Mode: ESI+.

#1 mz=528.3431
528.3428 67 C28H51NO6P+ precursor
469.2672 6 C25H42O6P+ loss of C3H9N
387.2879 6
363.2984 3
184.0720 9 C5H15NO4P+
181.0246 9 C5H10O5P+
163.0144 27 C5H8O4P+
145.1001 4
133.1004 3
124.9989 24 C2H6O4P+
121.1002 4 C9H13+
107.0848 5 C8H11+
105.0692 4 C8H9+
104.1061 13 C5H14NO+
93.0690 7 C7H9+
91.0537 3
86.0957 100 C5H12N+
81.0694 6 C6H9+
79.0537 6 C6H7+
71.0725 6
67.0537 5 C5H7+
62.0596 6 C2H8NO+
What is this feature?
Best ion formula, uncertain: C28H51NO6P+. Likely class: Glycerophospholipids. Confidence 0.85. RT 13.2 min.

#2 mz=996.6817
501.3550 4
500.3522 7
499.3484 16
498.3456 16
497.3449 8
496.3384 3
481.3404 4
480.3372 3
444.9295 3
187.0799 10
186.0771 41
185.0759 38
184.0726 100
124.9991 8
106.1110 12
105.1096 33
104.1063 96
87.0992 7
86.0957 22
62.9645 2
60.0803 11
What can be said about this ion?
Low-mass fragments fit 104.1063 C5H14NO+, 86.0957 C5H12N+, 60.0803 C3H10N+. Commonly read as 104.1063 (choline), though other structures fit. Formula: undetermined. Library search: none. RT 13.2 min.

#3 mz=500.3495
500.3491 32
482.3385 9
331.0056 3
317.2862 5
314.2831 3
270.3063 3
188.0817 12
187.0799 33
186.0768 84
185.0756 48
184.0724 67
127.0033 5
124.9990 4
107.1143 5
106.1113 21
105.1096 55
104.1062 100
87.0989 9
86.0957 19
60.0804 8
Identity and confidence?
Low-mass fragments fit 104.1062 C5H14NO+, 86.0957 C5H12N+, 60.0804 C3H10N+. Commonly read as 104.1062 (choline), though other structures fit. Formula: undetermined. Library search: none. RT 13.2 min.

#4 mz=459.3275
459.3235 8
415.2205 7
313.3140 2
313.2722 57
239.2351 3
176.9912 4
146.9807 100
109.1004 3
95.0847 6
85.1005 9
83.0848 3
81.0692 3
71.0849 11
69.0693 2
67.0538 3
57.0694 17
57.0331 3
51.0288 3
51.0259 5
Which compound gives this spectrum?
Low-mass fragments fit 95.0847 C7H11+, 85.1005 C6H13+, 71.0849 C5H11+, 57.0694 C4H9+. Formula: undetermined. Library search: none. RT 13.2 min.

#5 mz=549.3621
549.3672 18 C27H54N2O7P+ precursor
531.3517 7 C27H52N2O6P+ loss of H2O
187.0801 9
186.0770 50 C11H10N2O+•
185.0757 48
184.0725 99 C5H15NO4P+
127.0038 3
124.9990 8 C2H6O4P+
107.1140 2
106.1109 7
105.1096 36
104.1062 100 C5H14NO+
87.0991 10
86.0957 28 C5H12N+
60.0803 10 C3H10N+
55.0540 3
Identity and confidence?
Best ion formula, uncertain: C27H54N2O7P+. This ion alone may not settle the call. Confidence 0.66. RT 13.2 min.

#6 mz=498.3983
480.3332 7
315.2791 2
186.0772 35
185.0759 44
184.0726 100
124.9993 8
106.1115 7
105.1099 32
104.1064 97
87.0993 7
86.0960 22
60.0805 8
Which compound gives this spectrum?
Low-mass fragments fit 104.1064 C5H14NO+, 86.0960 C5H12N+, 60.0805 C3H10N+. Commonly read as 104.1064 (choline), though other structures fit. Formula: undetermined. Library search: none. RT 13.2 min.

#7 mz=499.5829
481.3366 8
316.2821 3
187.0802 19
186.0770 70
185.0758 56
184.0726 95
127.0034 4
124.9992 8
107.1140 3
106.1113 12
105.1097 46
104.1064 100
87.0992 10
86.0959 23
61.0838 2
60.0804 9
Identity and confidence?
Low-mass fragments fit 104.1064 C5H14NO+, 86.0959 C5H12N+, 60.0804 C3H10N+. Commonly read as 104.1064 (choline), though other structures fit. Formula: undetermined. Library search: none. RT 13.2 min.

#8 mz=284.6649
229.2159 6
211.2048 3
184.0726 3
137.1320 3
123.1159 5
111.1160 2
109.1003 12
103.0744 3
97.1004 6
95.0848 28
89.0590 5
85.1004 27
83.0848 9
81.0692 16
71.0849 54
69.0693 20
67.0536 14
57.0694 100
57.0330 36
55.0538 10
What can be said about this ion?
Low-mass fragments fit 83.0848 C6H11+, 81.0692 C6H9+, 71.0849 C5H11+, 69.0693 C5H9+, 67.0536 C5H7+, 57.0694 C4H9+, 57.0330 C3H5O+, 55.0538 C4H7+. Formula: undetermined. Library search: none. RT 13.2 min.

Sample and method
Species: Homo sapiens
Instrument: Orbitrap Fusion Lumos
Sample metadata: group: suite 2 material B; extract: cold ethanol protein precipitation; material: plasma (NIST RM 8231 suite); method: C18 HSS T3, positive mode
Data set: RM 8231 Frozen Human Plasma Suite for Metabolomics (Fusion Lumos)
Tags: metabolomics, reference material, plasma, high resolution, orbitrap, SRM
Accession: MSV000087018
